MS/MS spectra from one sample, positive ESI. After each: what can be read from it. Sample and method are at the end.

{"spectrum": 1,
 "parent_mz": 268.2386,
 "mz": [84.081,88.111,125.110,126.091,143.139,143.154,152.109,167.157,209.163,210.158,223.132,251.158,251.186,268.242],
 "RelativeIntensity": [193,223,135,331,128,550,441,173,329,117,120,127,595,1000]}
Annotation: Precursor loses C3H9N to 209.163. By mass alone: 143.154 C8H19N2+, 88.111 C5H14N+, 84.081 C5H10N+. Commonly read as 84.081 (lysine or pipecolate immonium), though other structures fit. Formula: undetermined. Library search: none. Retention 12.0 min.

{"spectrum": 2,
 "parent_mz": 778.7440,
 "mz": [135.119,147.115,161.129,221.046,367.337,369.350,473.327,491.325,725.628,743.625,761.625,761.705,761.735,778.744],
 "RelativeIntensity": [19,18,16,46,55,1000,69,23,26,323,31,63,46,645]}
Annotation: Likely formula C53H92O2 ([M+NH4]+, ion C53H96NO2+). Estimated probability 0.94. Retention 12.1 min.

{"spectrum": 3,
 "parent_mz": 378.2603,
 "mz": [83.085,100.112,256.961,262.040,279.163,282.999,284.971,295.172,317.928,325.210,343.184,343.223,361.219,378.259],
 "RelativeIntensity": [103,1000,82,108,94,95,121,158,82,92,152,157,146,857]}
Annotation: Precursor loses H2O + NH3 to 343.223. Ranked ion formulas (unconfirmed): C17H36N3O6+ (45% of fragment height). Under C17H36N3O6+: fragments: 343.223 C17H31N2O5+, 325.210 C17H29N2O4+, 100.112 C6H14N+, 83.085 C6H11+. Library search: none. Retention 12.2 min.

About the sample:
Run type: pooled QC
Method: positive mode QTOF lipidomics
Project: Metabolomics Workbench ST000678 - GNPS - Functional genomics study on Non Alcoholic fatty liver disease (NAFLD)
